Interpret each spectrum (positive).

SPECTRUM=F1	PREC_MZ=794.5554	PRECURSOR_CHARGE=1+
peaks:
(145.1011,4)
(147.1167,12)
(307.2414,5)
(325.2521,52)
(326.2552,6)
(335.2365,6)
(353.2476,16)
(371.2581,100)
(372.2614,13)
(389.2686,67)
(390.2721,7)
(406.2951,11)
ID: Ion C48H76NO8+, likely [2M+NH4]+ of C24H36O4; structure open. Class: Steroids and steroid derivatives. This ion alone may not settle the call. Confidence 0.79. tR 5.5 min.
Fragment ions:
- 145.1011: C11H13+
- 147.1167: C11H15+
- 307.2414: C23H31+
- 325.2521: C23H33O+
- 335.2365: C24H31O+
- 353.2476: C24H33O2+
- 371.2581: C24H35O3+
- 389.2686: C24H37O4+
- 406.2951: C24H40NO4+

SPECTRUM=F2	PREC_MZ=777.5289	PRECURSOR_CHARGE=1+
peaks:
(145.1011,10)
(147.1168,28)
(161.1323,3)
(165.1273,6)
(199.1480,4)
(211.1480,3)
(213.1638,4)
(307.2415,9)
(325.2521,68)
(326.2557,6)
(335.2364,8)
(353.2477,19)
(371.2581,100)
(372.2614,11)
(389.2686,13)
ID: Best ion formula, uncertain: C48H73O8+. Confidence 0.90. tR 5.5 min.
Fragment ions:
- 145.1011: C11H13+
- 147.1168: C11H15+
- 165.1273: C11H17O+
- 307.2415: C23H31+
- 325.2521: C23H33O+
- 335.2364: C24H31O+
- 353.2477: C24H33O2+
- 371.2581: C24H35O3+
- 389.2686: C24H37O4+

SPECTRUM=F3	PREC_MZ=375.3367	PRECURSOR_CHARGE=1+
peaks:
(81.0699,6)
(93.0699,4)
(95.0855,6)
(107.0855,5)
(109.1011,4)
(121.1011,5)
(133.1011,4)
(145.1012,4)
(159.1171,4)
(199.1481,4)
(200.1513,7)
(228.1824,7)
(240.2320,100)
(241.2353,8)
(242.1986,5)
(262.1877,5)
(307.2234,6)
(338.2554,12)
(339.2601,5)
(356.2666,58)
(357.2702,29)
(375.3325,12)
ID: Ion C24H43N2O+, likely [M]+ of C24H43N2O; structure open. Confidence 0.75. tR 5.5 min.
Fragment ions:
- 81.0699: C6H9+
- 95.0855: C7H11+
- 107.0855: C8H11+
- 109.1011: C8H13+
- 121.1011: C9H13+
- 133.1011: C10H13+
- 145.1012: C11H13+
- 159.1171: C12H15+
- 199.1481: C15H19+
- 240.2320: C15H30NO+
- 375.3325: C24H43N2O+ precursor
Ranked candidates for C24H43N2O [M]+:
- benzyl-[3-(dodecanoylamino)propyl]-dimethylazanium, CCCCCCCCCCCC(=O)NCCC[N+](C)(C)Cc1ccccc1 (0.43)
- benzyl-dimethyl-[2-(tridecanoylamino)ethyl]azanium, CCCCCCCCCCCCC(=O)NCC[N+](C)(C)Cc1ccccc1 (0.04)
- not listed (0.53)

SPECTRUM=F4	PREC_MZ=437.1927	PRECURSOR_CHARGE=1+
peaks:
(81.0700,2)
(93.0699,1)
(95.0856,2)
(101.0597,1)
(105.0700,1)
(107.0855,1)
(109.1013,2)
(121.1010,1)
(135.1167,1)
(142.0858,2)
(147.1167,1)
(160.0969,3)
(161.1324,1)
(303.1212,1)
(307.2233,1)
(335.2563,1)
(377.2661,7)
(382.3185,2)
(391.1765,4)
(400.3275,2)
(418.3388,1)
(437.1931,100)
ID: Best ion formula, uncertain: C24H30NaO6+. tR 5.5 min.

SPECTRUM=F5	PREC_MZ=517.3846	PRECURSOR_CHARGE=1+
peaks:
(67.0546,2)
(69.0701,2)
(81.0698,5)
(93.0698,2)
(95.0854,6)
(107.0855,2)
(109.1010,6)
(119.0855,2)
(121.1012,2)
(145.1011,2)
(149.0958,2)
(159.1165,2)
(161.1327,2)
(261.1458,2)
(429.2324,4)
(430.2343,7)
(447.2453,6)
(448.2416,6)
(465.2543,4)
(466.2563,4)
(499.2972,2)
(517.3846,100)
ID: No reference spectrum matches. Formula: undetermined. Small ions: 161.1327 C12H17+, 159.1165 C12H15+, 145.1011 C11H13+, 121.1012 C9H13+, 119.0855 C9H11+, 109.1010 C8H13+, 107.0855 C8H11+, 95.0854 C7H11+, 93.0698 C7H9+, 81.0698 C6H9+, 69.0701 C5H9+, 67.0546 C5H7+. tR 5.5 min.

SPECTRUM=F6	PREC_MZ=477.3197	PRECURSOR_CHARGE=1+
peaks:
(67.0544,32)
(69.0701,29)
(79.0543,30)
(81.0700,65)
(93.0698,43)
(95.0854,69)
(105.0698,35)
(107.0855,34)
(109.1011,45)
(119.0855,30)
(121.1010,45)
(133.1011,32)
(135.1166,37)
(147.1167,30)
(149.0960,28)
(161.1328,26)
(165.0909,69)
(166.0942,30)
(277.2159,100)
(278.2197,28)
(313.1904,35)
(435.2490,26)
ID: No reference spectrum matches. Formula: undetermined. Small ions: 161.1328 C12H17+, 147.1167 C11H15+, 135.1166 C10H15+, 133.1011 C10H13+, 121.1010 C9H13+, 119.0855 C9H11+, 109.1011 C8H13+, 107.0855 C8H11+, 105.0698 C8H9+, 95.0854 C7H11+, 93.0698 C7H9+, 81.0700 C6H9+, 79.0543 C6H7+, 69.0701 C5H9+, 67.0544 C5H7+. tR 5.5 min.

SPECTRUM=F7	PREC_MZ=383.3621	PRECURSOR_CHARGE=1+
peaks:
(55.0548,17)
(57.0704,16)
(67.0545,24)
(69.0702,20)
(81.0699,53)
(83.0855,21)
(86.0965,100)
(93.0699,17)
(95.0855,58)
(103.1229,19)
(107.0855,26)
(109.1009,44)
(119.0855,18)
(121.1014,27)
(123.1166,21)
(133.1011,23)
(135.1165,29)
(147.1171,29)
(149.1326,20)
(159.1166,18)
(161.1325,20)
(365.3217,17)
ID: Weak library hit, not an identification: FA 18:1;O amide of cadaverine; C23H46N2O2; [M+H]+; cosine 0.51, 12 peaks. Tentative formulas, best first: C23H47N2O2+ 0.58. If right, neutral C23H46N2O2, [M+H]+. If C23H47N2O2+: assigned ions: 161.1325 C12H17+, 159.1166 C12H15+, 149.1326 C11H17+, 147.1171 C11H15+, 135.1165 C10H15+, 133.1011 C10H13+, 123.1166 C9H15+, 121.1014 C9H13+, 119.0855 C9H11+, 109.1009 C8H13+, 107.0855 C8H11+, 103.1229 C5H15N2+, 95.0855 C7H11+, 93.0699 C7H9+, 86.0965 C5H12N+, 83.0855 C6H11+, 81.0699 C6H9+, 69.0702 C5H9+, 67.0545 C5H7+, 57.0704 C4H9+, 55.0548 C4H7+. tR 5.5 min.

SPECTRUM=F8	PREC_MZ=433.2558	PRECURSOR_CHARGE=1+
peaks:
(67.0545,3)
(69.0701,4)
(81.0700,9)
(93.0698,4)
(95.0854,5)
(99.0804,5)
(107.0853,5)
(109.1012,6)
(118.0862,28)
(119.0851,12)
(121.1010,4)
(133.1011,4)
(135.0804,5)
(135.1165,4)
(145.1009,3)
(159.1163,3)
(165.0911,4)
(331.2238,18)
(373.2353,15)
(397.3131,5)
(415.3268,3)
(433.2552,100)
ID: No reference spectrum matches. Formula: undetermined. Losses from the precursor: C2H4O2 to 373.2353. Small ions: 159.1163 C12H15+, 145.1009 C11H13+, 135.1165 C10H15+, 133.1011 C10H13+, 121.1010 C9H13+, 119.0851 C9H11+, 118.0862 C5H12NO2+, 109.1012 C8H13+, 107.0853 C8H11+, 95.0854 C7H11+, 93.0698 C7H9+, 81.0700 C6H9+, 69.0701 C5H9+, 67.0545 C5H7+. tR 5.6 min.

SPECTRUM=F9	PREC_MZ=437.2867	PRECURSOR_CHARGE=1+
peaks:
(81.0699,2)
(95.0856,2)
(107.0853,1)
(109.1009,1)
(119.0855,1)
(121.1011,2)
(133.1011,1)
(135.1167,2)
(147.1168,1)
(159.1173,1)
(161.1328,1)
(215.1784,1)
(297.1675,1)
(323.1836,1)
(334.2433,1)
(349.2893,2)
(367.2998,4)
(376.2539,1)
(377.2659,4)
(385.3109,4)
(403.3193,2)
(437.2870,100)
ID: Best ion formula, uncertain: C23H42NaO6+. This scan alone may not settle the call. Confidence 0.72. tR 5.6 min.
Fragment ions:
- 81.0699: C6H9+
- 95.0856: C7H11+
- 107.0853: C8H11+
- 109.1009: C8H13+
- 119.0855: C9H11+
- 121.1011: C9H13+
- 133.1011: C10H13+
- 135.1167: C10H15+
- 147.1168: C11H15+
- 159.1173: C12H15+
- 161.1328: C12H17+
- 215.1784: C16H23+
- 297.1675: C14H26NaO5+
- 323.1836: C16H28NaO5+
- 377.2659: C21H38NaO4+ (loss of C2H4O2)
- 437.2870: C23H42NaO6+ precursor

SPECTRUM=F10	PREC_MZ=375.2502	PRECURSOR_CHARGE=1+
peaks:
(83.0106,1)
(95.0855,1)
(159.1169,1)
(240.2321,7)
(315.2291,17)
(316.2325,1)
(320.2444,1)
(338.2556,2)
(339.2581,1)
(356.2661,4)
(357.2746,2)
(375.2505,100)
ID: Ion C21H36NaO4+, likely [M+Na]+ of C21H36O4; structure open. Confidence 0.90. tR 5.6 min.
Fragment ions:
- 83.0106: C2H4NaO2+
- 95.0855: C7H11+
- 315.2291: C19H32NaO2+ (loss of C2H4O2)
- 375.2505: C21H36NaO4+ precursor

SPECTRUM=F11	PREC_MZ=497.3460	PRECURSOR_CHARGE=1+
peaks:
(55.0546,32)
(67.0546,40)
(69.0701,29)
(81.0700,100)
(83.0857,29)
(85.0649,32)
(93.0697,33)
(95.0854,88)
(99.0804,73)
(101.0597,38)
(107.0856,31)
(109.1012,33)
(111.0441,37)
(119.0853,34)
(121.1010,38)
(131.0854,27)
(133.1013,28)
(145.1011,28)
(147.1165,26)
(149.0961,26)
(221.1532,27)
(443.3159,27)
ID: Best ion formula, uncertain: C28H49O7+. This ion alone may not settle the call. Confidence 0.69. tR 5.6 min.
Fragment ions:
- 55.0546: C4H7+
- 67.0546: C5H7+
- 69.0701: C5H9+
- 81.0700: C6H9+
- 83.0857: C6H11+
- 85.0649: C5H9O+
- 93.0697: C7H9+
- 95.0854: C7H11+
- 99.0804: C6H11O+
- 101.0597: C5H9O2+
- 107.0856: C8H11+
- 109.1012: C8H13+
- 111.0441: C6H7O2+
- 119.0853: C9H11+
- 121.1010: C9H13+
- 131.0854: C10H11+
- 133.1013: C10H13+
- 145.1011: C11H13+
- 147.1165: C11H15+
- 149.0961: C10H13O+
- 221.1532: C14H21O2+
- 443.3159: C28H43O4+ (loss of 3 H2O)

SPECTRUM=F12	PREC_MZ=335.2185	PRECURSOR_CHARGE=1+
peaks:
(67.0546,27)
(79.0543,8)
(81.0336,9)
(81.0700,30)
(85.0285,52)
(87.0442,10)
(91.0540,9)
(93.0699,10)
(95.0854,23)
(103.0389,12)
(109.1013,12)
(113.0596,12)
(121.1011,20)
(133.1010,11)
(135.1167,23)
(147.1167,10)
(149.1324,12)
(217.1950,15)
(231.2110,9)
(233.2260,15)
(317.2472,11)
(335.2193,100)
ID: Ion C18H32NaO4+, likely [M+Na]+ of C18H32O4; structure open. Confidence 0.84. tR 5.6 min.
Fragment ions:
- 67.0546: C5H7+
- 79.0543: C6H7+
- 81.0336: C5H5O+
- 81.0700: C6H9+
- 85.0285: C4H5O2+
- 87.0442: C4H7O2+
- 91.0540: C7H7+
- 93.0699: C7H9+
- 95.0854: C7H11+
- 103.0389: C4H7O3+
- 109.1013: C8H13+
- 113.0596: C6H9O2+
- 121.1011: C9H13+
- 133.1010: C10H13+
- 135.1167: C10H15+
- 147.1167: C11H15+
- 149.1324: C11H17+
- 217.1950: C16H25+
- 231.2110: C17H27+
- 233.2260: C17H29+
- 335.2193: C18H32NaO4+ precursor

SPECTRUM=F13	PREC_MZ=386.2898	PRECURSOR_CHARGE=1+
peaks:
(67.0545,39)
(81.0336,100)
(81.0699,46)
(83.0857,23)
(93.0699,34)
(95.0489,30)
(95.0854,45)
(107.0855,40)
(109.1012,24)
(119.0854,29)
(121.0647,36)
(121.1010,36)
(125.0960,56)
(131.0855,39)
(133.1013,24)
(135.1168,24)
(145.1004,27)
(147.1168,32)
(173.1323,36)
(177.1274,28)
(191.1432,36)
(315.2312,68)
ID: Ion C21H40NO5+, likely [M+NH4]+ of C21H36O5; structure open. Confidence 0.87. tR 5.6 min.
Fragment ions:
- 67.0545: C5H7+
- 81.0336: C5H5O+
- 81.0699: C6H9+
- 83.0857: C6H11+
- 93.0699: C7H9+
- 95.0489: C6H7O+
- 95.0854: C7H11+
- 107.0855: C8H11+
- 109.1012: C8H13+
- 119.0854: C9H11+
- 121.0647: C8H9O+
- 121.1010: C9H13+
- 125.0960: C8H13O+
- 131.0855: C10H11+
- 133.1013: C10H13+
- 135.1168: C10H15+
- 145.1004: C11H13+
- 147.1168: C11H15+
- 173.1323: C13H17+
- 177.1274: C12H17O+
- 191.1432: C13H19O+
- 315.2312: C21H31O2+ (loss of H9NO3)

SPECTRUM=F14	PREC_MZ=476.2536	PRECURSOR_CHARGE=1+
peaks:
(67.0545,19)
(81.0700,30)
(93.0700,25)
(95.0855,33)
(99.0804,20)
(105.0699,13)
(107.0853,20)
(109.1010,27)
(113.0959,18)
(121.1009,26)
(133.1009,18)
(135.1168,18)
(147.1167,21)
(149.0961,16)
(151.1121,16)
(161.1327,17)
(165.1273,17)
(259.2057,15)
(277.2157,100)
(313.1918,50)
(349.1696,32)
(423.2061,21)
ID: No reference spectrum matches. Tentative formulas, best first: C28H34N3O4+ 0.15. Small ions: 161.1327 C12H17+, 151.1121 C10H15O+, 147.1167 C11H15+, 135.1168 C10H15+, 133.1009 C10H13+, 121.1009 C9H13+, 109.1010 C8H13+, 107.0853 C8H11+, 105.0699 C8H9+, 95.0855 C7H11+, 93.0700 C7H9+, 81.0700 C6H9+, 67.0545 C5H7+. tR 5.6 min.

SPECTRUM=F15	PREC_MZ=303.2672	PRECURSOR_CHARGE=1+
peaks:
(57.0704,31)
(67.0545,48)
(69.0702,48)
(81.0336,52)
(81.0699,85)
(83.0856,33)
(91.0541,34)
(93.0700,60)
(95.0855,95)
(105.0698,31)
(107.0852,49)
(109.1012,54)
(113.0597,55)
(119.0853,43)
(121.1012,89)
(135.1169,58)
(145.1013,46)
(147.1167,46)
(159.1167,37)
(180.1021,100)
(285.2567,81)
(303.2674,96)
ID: The ion is C21H35O+. Confidence 1.00. tR 5.6 min.
Fragment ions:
- 57.0704: C4H9+
- 67.0545: C5H7+
- 69.0702: C5H9+
- 81.0336: C5H5O+
- 81.0699: C6H9+
- 83.0856: C6H11+
- 91.0541: C7H7+
- 93.0700: C7H9+
- 95.0855: C7H11+
- 105.0698: C8H9+
- 107.0852: C8H11+
- 109.1012: C8H13+
- 119.0853: C9H11+
- 121.1012: C9H13+
- 135.1169: C10H15+
- 145.1013: C11H13+
- 147.1167: C11H15+
- 159.1167: C12H15+
- 285.2567: C21H33+ (loss of H2O)
- 303.2674: C21H35O+ precursor

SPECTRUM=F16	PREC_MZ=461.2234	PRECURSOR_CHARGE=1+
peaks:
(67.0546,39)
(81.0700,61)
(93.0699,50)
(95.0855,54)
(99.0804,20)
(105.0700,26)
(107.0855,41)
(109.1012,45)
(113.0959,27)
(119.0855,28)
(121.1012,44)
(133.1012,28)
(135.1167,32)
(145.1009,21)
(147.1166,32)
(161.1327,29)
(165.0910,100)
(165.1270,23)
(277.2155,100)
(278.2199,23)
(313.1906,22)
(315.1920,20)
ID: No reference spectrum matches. Tentative formulas, best first: C19H33N4O9+ 0.17. Small ions: 161.1327 C12H17+, 147.1166 C11H15+, 145.1009 C11H13+, 135.1167 C10H15+, 133.1012 C10H13+, 121.1012 C9H13+, 119.0855 C9H11+, 109.1012 C8H13+, 107.0855 C8H11+, 105.0700 C8H9+, 95.0855 C7H11+, 93.0699 C7H9+, 81.0700 C6H9+, 67.0546 C5H7+. tR 5.7 min.

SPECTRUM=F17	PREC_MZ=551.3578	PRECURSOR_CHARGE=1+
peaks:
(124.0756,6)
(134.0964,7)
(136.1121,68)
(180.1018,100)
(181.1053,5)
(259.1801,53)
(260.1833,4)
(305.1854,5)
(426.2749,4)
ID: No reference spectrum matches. Formula: undetermined. Small ions: 136.1121 C9H14N+, 134.0964 C9H12N+. tR 5.7 min.

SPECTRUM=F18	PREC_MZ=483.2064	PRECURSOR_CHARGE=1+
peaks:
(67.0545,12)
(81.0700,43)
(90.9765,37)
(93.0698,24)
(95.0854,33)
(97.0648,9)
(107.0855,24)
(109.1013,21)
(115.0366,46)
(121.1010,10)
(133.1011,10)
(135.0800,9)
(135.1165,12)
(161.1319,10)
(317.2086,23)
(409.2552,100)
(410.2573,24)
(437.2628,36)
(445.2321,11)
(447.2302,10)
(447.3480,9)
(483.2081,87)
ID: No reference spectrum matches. Formula: undetermined. Losses from the precursor: HCl to 447.2302. Small ions: 161.1319 C12H17+, 135.1165 C10H15+, 133.1011 C10H13+, 121.1010 C9H13+, 109.1013 C8H13+, 107.0855 C8H11+, 95.0854 C7H11+, 93.0698 C7H9+, 81.0700 C6H9+, 67.0545 C5H7+. tR 5.7 min.

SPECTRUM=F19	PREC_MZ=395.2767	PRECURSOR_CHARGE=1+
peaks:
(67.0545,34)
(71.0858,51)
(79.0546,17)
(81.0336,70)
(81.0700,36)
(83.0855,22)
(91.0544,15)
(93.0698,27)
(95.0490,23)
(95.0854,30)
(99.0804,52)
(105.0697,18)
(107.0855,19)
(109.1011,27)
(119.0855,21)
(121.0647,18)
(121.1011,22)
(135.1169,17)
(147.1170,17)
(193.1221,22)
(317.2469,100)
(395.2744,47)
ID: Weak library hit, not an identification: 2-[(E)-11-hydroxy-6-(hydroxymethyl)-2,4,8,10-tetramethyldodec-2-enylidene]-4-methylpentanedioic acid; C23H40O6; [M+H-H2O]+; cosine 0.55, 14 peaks. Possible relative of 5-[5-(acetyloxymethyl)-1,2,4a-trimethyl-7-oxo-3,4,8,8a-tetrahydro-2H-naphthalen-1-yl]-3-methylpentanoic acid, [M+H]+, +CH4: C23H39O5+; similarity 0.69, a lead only. Tentative formulas, best first: C23H39O5+ 0.48. Small ions: 147.1170 C11H15+, 135.1169 C10H15+, 121.1011 C9H13+, 119.0855 C9H11+, 109.1011 C8H13+, 107.0855 C8H11+, 105.0697 C8H9+, 95.0854 C7H11+, 93.0698 C7H9+, 91.0544 C7H7+, 83.0855 C6H11+, 81.0700 C6H9+, 81.0336 C5H5O+, 79.0546 C6H7+, 71.0858 C5H11+, 67.0545 C5H7+. Often a marker: 91.0544 (benzyl or tropylium); isomers are possible. tR 5.7 min.

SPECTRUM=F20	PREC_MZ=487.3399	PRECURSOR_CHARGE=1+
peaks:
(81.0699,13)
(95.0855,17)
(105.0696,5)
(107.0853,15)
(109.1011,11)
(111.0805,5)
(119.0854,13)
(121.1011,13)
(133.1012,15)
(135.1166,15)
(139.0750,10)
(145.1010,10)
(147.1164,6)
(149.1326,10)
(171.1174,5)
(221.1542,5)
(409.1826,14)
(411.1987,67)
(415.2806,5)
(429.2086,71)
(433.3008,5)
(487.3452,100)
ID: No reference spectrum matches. Formula: undetermined. Small ions: 171.1174 C13H15+, 149.1326 C11H17+, 147.1164 C11H15+, 145.1010 C11H13+, 135.1166 C10H15+, 133.1012 C10H13+, 121.1011 C9H13+, 119.0854 C9H11+, 111.0805 C7H11O+, 109.1011 C8H13+, 107.0853 C8H11+, 105.0696 C8H9+, 95.0855 C7H11+, 81.0699 C6H9+. tR 5.7 min.

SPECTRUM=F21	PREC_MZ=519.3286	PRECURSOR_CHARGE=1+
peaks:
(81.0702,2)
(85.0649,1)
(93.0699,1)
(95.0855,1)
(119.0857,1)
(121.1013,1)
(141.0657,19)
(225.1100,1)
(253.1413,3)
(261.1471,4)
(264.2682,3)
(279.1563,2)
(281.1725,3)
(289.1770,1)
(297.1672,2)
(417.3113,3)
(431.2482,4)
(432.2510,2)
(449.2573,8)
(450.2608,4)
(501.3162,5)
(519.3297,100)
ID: Best ion formula, uncertain: C28H48NaO7+. tR 5.7 min.

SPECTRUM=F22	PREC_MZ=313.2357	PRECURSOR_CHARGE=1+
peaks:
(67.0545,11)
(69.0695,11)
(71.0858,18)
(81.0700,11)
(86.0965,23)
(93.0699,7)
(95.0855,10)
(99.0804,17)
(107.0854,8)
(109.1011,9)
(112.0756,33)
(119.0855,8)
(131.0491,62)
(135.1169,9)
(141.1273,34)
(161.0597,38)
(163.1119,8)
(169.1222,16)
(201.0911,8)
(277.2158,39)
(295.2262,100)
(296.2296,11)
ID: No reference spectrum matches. Formula: undetermined. Losses from the precursor: H2O to 295.2262, 2 H2O to 277.2158. Small ions: 135.1169 C10H15+, 109.1011 C8H13+, 107.0854 C8H11+, 95.0855 C7H11+, 93.0699 C7H9+, 86.0965 C5H12N+, 81.0700 C6H9+, 71.0858 C5H11+, 69.0695 C5H9+, 67.0545 C5H7+. Often a marker: 86.0965 (leucine or isoleucine immonium); isomers are possible. tR 5.7 min.

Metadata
Organism or sample type: Homo sapiens
Instrument: Q Exactive
Preparation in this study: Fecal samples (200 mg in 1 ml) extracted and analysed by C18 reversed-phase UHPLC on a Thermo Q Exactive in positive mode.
Treatment: stored dry (no buffer)
Method: C18 RP UHPLC positive, Q Exactive
Material: stool
Data set: Neurogerm Core buffer-stored samples.
